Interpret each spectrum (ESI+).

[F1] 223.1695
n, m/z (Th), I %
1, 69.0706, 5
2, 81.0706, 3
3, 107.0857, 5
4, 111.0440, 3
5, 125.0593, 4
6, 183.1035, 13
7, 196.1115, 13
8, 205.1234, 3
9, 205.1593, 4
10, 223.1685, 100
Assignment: Neutral losses: H2O to 205.1593. Main product ions: 205.1593 C14H21O+, 125.0593 C7H9O2+, 107.0857 C8H11+, 69.0706 C5H9+. C14H23O2+; most likely C14H22O2 as [M+H]+. No structure assigned. RT 59.8 min.

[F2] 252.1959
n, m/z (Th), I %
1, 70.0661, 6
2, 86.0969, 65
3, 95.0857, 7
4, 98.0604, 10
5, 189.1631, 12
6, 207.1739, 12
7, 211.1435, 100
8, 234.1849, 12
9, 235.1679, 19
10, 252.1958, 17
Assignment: Neutral losses: NH3 to 235.1679, H2O to 234.1849, CH3NO to 207.1739. Ion formula C15H26NO2+; adduct and structure open. Confidence 1.00. RT 59.8 min.

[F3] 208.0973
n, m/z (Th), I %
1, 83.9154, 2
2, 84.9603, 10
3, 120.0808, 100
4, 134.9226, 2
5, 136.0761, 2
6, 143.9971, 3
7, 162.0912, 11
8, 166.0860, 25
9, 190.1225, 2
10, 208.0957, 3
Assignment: Neutral losses: C2H2O to 166.0860, CH2O2 to 162.0912. Tentatively N-acetylphenylalanine, CC(=O)NC(Cc1ccccc1)C(=O)O (C11H13NO3, [M+H]+). Class: Carboxylic acids and derivatives. Confidence 0.61. RT 60.1 min.
Possible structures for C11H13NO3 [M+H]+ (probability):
- N-acetylphenylalanine, CC(=O)NC(Cc1ccccc1)C(=O)O (0.61)
- none of these (0.39)

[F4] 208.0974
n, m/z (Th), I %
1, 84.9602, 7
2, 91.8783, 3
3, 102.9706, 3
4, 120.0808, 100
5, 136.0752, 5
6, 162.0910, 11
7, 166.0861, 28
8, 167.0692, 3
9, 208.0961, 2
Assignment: Neutral losses: C2H2O to 166.0861, CH2O2 to 162.0910. Fragment formulas: 166.0861 C9H12NO2+, 162.0910 C10H12NO+, 136.0752 C8H10NO+, 120.0808 C8H10N+. Tentatively N-acetylphenylalanine, CC(=O)NC(Cc1ccccc1)C(=O)O (C11H13NO3, [M+H]+). Class: Carboxylic acids and derivatives. Confidence 0.61. RT 60.0 min.
Possible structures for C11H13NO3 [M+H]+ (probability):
- N-acetylphenylalanine, CC(=O)NC(Cc1ccccc1)C(=O)O (0.61)
- none of these (0.39)

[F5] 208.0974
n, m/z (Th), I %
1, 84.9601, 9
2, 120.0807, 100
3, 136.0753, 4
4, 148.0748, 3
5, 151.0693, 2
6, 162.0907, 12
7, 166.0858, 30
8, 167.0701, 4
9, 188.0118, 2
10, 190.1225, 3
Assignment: Neutral losses: C2H2O to 166.0858, CH2O2 to 162.0907. Tentatively N-acetylphenylalanine, CC(=O)NC(Cc1ccccc1)C(=O)O (C11H13NO3, [M+H]+). Class: Carboxylic acids and derivatives. Confidence 0.61. RT 59.8 min.
Possible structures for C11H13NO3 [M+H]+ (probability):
- N-acetylphenylalanine, CC(=O)NC(Cc1ccccc1)C(=O)O (0.61)
- none of these (0.39)

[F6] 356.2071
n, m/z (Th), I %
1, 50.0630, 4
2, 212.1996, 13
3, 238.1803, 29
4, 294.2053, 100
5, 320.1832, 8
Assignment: C18H30NO6+; most likely C18H29NO6 as [M+H]+. No structure assigned. Confidence 0.80. RT 60.1 min.

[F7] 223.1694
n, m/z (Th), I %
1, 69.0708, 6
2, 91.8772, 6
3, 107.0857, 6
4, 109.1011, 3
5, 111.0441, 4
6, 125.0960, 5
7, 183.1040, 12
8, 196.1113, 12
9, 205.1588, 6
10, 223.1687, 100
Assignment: Neutral losses: H2O to 205.1588. C14H23O2+; most likely C14H22O2 as [M+H]+. No structure assigned. Confidence 0.87. RT 59.7 min.

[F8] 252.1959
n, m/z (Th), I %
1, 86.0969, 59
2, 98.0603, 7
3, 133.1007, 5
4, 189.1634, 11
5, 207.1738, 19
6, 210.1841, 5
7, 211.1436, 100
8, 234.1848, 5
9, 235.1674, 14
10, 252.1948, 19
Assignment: Neutral losses: NH3 to 235.1674, CH3NO to 207.1738. Peaks explained: 235.1674 C15H23O2+, 207.1738 C14H23O+, 189.1634 C14H21+, 86.0969 C5H12N+. Ion formula C15H26NO2+; adduct and structure open. Confidence 1.00. RT 59.8 min.

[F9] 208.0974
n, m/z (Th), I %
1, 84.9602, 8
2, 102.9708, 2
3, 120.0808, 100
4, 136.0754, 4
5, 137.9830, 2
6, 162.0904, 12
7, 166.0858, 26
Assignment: Neutral losses: C2H2O to 166.0858, CH2O2 to 162.0904. Tentatively N-acetylphenylalanine, CC(=O)NC(Cc1ccccc1)C(=O)O (C11H13NO3, [M+H]+). Class: Carboxylic acids and derivatives. Confidence 0.61. RT 60.1 min.
Possible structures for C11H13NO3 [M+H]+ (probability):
- N-acetylphenylalanine, CC(=O)NC(Cc1ccccc1)C(=O)O (0.61)
- none of these (0.39)

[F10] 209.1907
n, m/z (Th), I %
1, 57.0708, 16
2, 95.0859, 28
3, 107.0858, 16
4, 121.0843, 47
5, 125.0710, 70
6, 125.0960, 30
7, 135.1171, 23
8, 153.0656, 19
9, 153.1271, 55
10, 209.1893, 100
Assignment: Neutral losses: C4H8 to 153.1271. Low-mass fragments fit 135.1171 C10H15+, 107.0858 C8H11+, 95.0859 C7H11+, 57.0708 C4H9+. RT 59.9 min.

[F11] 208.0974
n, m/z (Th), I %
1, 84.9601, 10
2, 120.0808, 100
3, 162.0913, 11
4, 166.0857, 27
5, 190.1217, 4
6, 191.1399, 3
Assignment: Neutral losses: C2H2O to 166.0857, CH2O2 to 162.0913. Tentatively N-acetylphenylalanine, CC(=O)NC(Cc1ccccc1)C(=O)O (C11H13NO3, [M+H]+). Class: Carboxylic acids and derivatives. Confidence 0.61. RT 60.1 min.
Possible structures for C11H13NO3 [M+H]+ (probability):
- N-acetylphenylalanine, CC(=O)NC(Cc1ccccc1)C(=O)O (0.61)
- none of these (0.39)

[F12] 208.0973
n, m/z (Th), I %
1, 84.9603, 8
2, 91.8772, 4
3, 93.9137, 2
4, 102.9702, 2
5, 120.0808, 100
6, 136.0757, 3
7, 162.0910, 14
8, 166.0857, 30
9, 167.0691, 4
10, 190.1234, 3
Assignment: Neutral losses: C2H2O to 166.0857, CH2O2 to 162.0910. Peaks explained: 166.0857 C9H12NO2+, 120.0808 C8H10N+. Tentatively N-acetylphenylalanine, CC(=O)NC(Cc1ccccc1)C(=O)O (C11H13NO3, [M+H]+). Class: Carboxylic acids and derivatives. Confidence 0.61. RT 59.8 min.
Possible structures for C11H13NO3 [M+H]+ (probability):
- N-acetylphenylalanine, CC(=O)NC(Cc1ccccc1)C(=O)O (0.61)
- none of these (0.39)

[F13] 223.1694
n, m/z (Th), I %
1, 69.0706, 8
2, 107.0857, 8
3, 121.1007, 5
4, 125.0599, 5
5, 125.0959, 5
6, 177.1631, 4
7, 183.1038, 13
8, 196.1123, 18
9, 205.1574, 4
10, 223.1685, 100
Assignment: Neutral losses: H2O to 205.1574, CH2O2 to 177.1631. C14H23O2+; most likely C14H22O2 as [M+H]+. No structure assigned. Confidence 0.89. RT 59.7 min.

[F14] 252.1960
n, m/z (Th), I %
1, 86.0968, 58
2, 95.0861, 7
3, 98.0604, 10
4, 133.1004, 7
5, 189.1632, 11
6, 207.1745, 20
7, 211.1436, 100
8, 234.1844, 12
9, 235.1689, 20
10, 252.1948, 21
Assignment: Neutral losses: NH3 to 235.1689, H2O to 234.1844, CH3NO to 207.1745. Ion formula C15H26NO2+; adduct and structure open. Confidence 1.00. RT 59.8 min.

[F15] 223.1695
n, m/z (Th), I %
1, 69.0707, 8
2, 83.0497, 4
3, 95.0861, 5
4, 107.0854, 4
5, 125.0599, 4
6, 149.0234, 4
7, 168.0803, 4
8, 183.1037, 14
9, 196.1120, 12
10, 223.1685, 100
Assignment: Fragment formulas: 107.0854 C8H11+, 95.0861 C7H11+, 69.0707 C5H9+. C14H23O2+; most likely C14H22O2 as [M+H]+. No structure assigned. RT 60.1 min.

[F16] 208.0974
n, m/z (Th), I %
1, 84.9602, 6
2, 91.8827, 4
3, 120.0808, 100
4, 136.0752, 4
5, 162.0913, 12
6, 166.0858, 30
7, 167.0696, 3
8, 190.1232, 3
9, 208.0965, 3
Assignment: Neutral losses: C2H2O to 166.0858, CH2O2 to 162.0913. Fragments: 166.0858 C9H12NO2+, 120.0808 C8H10N+. Tentatively N-acetylphenylalanine, CC(=O)NC(Cc1ccccc1)C(=O)O (C11H13NO3, [M+H]+). Class: Carboxylic acids and derivatives. Confidence 0.61. RT 59.7 min.
Possible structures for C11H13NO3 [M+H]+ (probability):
- N-acetylphenylalanine, CC(=O)NC(Cc1ccccc1)C(=O)O (0.61)
- none of these (0.39)

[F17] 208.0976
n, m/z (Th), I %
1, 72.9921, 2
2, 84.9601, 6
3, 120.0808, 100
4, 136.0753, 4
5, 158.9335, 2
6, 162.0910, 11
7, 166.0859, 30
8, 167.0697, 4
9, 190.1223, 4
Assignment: Neutral losses: C2H2O to 166.0859, CH2O2 to 162.0910. Main product ions: 166.0859 C9H12NO2+, 162.0910 C10H12NO+, 120.0808 C8H10N+. Tentatively N-acetylphenylalanine, CC(=O)NC(Cc1ccccc1)C(=O)O (C11H13NO3, [M+H]+). Class: Carboxylic acids and derivatives. Confidence 0.61. RT 60.0 min.
Possible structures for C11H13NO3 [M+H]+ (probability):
- N-acetylphenylalanine, CC(=O)NC(Cc1ccccc1)C(=O)O (0.61)
- none of these (0.39)

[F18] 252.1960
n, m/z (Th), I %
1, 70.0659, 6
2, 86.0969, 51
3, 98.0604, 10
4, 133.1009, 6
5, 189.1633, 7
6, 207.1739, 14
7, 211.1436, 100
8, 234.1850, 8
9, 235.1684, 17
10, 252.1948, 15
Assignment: Neutral losses: NH3 to 235.1684, CH3NO to 207.1739. Ion formula C15H26NO2+; adduct and structure open. RT 59.8 min.

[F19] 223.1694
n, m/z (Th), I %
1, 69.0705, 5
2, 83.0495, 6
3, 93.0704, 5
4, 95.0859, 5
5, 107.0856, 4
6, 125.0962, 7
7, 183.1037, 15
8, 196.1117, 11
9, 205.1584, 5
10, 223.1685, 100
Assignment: Neutral losses: H2O to 205.1584. C14H23O2+; most likely C14H22O2 as [M+H]+. No structure assigned. Confidence 0.88. RT 60.1 min.

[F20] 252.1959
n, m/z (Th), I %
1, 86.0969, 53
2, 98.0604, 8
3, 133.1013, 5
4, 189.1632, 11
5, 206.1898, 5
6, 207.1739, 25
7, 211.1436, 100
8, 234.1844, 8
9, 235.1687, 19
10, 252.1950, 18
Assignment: Neutral losses: NH3 to 235.1687, CH3NO to 207.1739. Ion formula C15H26NO2+; adduct and structure open. Confidence 1.00. RT 59.7 min.

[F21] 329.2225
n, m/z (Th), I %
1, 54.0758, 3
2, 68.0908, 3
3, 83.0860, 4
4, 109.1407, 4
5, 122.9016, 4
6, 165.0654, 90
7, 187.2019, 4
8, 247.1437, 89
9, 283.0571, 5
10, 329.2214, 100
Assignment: C20H29N2O2+; most likely C20H28N2O2 as [M+H]+. No structure assigned. This scan alone may not settle the call. Confidence 0.82. RT 59.8 min.
Possible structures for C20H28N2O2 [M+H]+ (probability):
- 4-N,4-N-dicyclohexylbenzene-1,4-dicarboxamide, NC(=O)c1ccc(C(=O)N(C2CCCCC2)C2CCCCC2)cc1 (0.33)
- 1-N,4-N-dicyclohexylbenzene-1,4-dicarboxamide, O=C(NC1CCCCC1)c1ccc(C(=O)NC2CCCCC2)cc1 (0.08)
- 1-N,3-N-bis(2-methylcyclopentyl)benzene-1,3-dicarboxamide, CC1CCCC1NC(=O)c1cccc(C(=O)NC2CCCC2C)c1 (0.03)
- none of these (0.56)

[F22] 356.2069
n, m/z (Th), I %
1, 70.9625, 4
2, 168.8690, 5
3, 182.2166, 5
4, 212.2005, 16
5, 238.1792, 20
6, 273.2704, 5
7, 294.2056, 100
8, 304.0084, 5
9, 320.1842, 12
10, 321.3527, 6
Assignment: Neutral losses: 2 H2O to 320.1842. C18H30NO6+; most likely C18H29NO6 as [M+H]+. No structure assigned. Confidence 0.78. RT 60.1 min.

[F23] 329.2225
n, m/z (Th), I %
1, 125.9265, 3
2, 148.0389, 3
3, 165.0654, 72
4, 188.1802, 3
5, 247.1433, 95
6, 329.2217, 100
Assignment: C20H29N2O2+; most likely C20H28N2O2 as [M+H]+. No structure assigned. This scan alone may not settle the call. Confidence 0.83. RT 59.8 min.
Possible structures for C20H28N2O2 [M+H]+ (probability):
- 4-N,4-N-dicyclohexylbenzene-1,4-dicarboxamide, NC(=O)c1ccc(C(=O)N(C2CCCCC2)C2CCCCC2)cc1 (0.33)
- 1-N,4-N-dicyclohexylbenzene-1,4-dicarboxamide, O=C(NC1CCCCC1)c1ccc(C(=O)NC2CCCCC2)cc1 (0.08)
- 1-N,3-N-bis(2-methylcyclopentyl)benzene-1,3-dicarboxamide, CC1CCCC1NC(=O)c1cccc(C(=O)NC2CCCC2C)c1 (0.03)
- none of these (0.56)

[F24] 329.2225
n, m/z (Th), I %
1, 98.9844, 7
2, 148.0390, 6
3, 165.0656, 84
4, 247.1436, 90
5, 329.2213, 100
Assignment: C20H29N2O2+; most likely C20H28N2O2 as [M+H]+. No structure assigned. This scan alone may not settle the call. Confidence 0.82. RT 59.8 min.
Possible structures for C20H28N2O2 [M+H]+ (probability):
- 4-N,4-N-dicyclohexylbenzene-1,4-dicarboxamide, NC(=O)c1ccc(C(=O)N(C2CCCCC2)C2CCCCC2)cc1 (0.33)
- 1-N,4-N-dicyclohexylbenzene-1,4-dicarboxamide, O=C(NC1CCCCC1)c1ccc(C(=O)NC2CCCCC2)cc1 (0.08)
- 1-N,3-N-bis(2-methylcyclopentyl)benzene-1,3-dicarboxamide, CC1CCCC1NC(=O)c1cccc(C(=O)NC2CCCC2C)c1 (0.03)
- none of these (0.56)

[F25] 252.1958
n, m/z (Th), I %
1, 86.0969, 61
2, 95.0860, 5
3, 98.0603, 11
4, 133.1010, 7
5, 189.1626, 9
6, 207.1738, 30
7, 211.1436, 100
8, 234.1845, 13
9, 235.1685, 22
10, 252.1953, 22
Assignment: Neutral losses: NH3 to 235.1685, H2O to 234.1845, CH3NO to 207.1738. Ion formula C15H26NO2+; adduct and structure open. Confidence 1.00. RT 59.7 min.

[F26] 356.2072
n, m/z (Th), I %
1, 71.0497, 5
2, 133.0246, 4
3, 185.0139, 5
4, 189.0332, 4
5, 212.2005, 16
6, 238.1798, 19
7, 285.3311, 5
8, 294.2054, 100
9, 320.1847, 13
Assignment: Neutral losses: 2 H2O to 320.1847. C18H30NO6+; most likely C18H29NO6 as [M+H]+. No structure assigned. Confidence 0.79. RT 60.1 min.

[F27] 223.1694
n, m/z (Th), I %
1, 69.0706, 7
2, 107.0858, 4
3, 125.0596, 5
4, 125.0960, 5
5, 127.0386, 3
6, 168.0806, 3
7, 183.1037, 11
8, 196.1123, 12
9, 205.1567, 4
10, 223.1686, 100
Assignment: C14H23O2+; most likely C14H22O2 as [M+H]+. No structure assigned. RT 59.8 min.

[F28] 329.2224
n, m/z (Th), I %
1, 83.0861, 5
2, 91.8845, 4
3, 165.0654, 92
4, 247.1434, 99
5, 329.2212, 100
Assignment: C20H29N2O2+; most likely C20H28N2O2 as [M+H]+. No structure assigned. This scan alone may not settle the call. Confidence 0.82. RT 59.8 min.
Possible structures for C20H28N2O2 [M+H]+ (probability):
- 4-N,4-N-dicyclohexylbenzene-1,4-dicarboxamide, NC(=O)c1ccc(C(=O)N(C2CCCCC2)C2CCCCC2)cc1 (0.33)
- 1-N,4-N-dicyclohexylbenzene-1,4-dicarboxamide, O=C(NC1CCCCC1)c1ccc(C(=O)NC2CCCCC2)cc1 (0.08)
- 1-N,3-N-bis(2-methylcyclopentyl)benzene-1,3-dicarboxamide, CC1CCCC1NC(=O)c1cccc(C(=O)NC2CCCC2C)c1 (0.03)
- none of these (0.56)

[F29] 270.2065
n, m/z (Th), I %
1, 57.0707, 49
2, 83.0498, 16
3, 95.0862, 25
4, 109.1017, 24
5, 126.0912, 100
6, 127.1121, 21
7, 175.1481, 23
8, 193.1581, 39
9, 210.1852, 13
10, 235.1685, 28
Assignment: Neutral losses: H2O + NH3 to 235.1685, C2H4O2 to 210.1852. C15H28NO3+; most likely C15H27NO3 as [M+H]+. No structure assigned. Confidence 0.72. RT 60.1 min.

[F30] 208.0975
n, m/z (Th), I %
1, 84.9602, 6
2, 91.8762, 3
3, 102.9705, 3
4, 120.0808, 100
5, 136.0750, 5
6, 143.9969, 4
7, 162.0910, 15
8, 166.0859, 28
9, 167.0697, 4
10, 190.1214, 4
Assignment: Neutral losses: C2H2O to 166.0859, CH2O2 to 162.0910. Tentatively N-acetylphenylalanine, CC(=O)NC(Cc1ccccc1)C(=O)O (C11H13NO3, [M+H]+). Class: Carboxylic acids and derivatives. Confidence 0.61. RT 59.8 min.
Possible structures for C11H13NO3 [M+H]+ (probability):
- N-acetylphenylalanine, CC(=O)NC(Cc1ccccc1)C(=O)O (0.61)
- none of these (0.39)

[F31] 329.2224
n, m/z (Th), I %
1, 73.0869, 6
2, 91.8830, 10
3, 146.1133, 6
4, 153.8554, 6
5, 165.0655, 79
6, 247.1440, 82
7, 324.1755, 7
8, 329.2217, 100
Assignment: C20H29N2O2+; most likely C20H28N2O2 as [M+H]+. No structure assigned. This scan alone may not settle the call. Confidence 0.81. RT 59.9 min.
Possible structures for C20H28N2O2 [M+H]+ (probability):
- 4-N,4-N-dicyclohexylbenzene-1,4-dicarboxamide, NC(=O)c1ccc(C(=O)N(C2CCCCC2)C2CCCCC2)cc1 (0.33)
- 1-N,4-N-dicyclohexylbenzene-1,4-dicarboxamide, O=C(NC1CCCCC1)c1ccc(C(=O)NC2CCCCC2)cc1 (0.08)
- 1-N,3-N-bis(2-methylcyclopentyl)benzene-1,3-dicarboxamide, CC1CCCC1NC(=O)c1cccc(C(=O)NC2CCCC2C)c1 (0.03)
- none of these (0.56)

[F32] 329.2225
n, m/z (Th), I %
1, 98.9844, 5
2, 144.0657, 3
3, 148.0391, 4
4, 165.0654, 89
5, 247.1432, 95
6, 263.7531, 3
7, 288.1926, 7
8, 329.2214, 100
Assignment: C20H29N2O2+; most likely C20H28N2O2 as [M+H]+. No structure assigned. This scan alone may not settle the call. Confidence 0.83. RT 59.7 min.
Possible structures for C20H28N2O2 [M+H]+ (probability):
- 4-N,4-N-dicyclohexylbenzene-1,4-dicarboxamide, NC(=O)c1ccc(C(=O)N(C2CCCCC2)C2CCCCC2)cc1 (0.33)
- 1-N,4-N-dicyclohexylbenzene-1,4-dicarboxamide, O=C(NC1CCCCC1)c1ccc(C(=O)NC2CCCCC2)cc1 (0.08)
- 1-N,3-N-bis(2-methylcyclopentyl)benzene-1,3-dicarboxamide, CC1CCCC1NC(=O)c1cccc(C(=O)NC2CCCC2C)c1 (0.03)
- none of these (0.56)

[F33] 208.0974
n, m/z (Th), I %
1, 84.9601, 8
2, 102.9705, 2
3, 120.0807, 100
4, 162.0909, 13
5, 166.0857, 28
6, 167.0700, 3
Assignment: Neutral losses: C2H2O to 166.0857, CH2O2 to 162.0909. Tentatively N-acetylphenylalanine, CC(=O)NC(Cc1ccccc1)C(=O)O (C11H13NO3, [M+H]+). Class: Carboxylic acids and derivatives. Confidence 0.61. RT 59.8 min.
Possible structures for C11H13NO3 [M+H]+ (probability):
- N-acetylphenylalanine, CC(=O)NC(Cc1ccccc1)C(=O)O (0.61)
- none of these (0.39)

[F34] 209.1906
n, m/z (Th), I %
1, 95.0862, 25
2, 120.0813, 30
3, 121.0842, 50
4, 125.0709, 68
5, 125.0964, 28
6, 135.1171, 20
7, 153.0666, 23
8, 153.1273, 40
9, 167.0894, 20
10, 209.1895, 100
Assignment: Neutral losses: C4H8 to 153.1273. Low-mass fragments fit 135.1171 C10H15+, 95.0862 C7H11+. RT 60.0 min.

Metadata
Organism or sample type: Streptomyces coelicolor
MS platform: Diones UltiMate 3000
Preparation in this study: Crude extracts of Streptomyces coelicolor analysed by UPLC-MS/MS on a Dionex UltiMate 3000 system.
Title: Streptomyces data August 2019
Keywords: Streptomyces
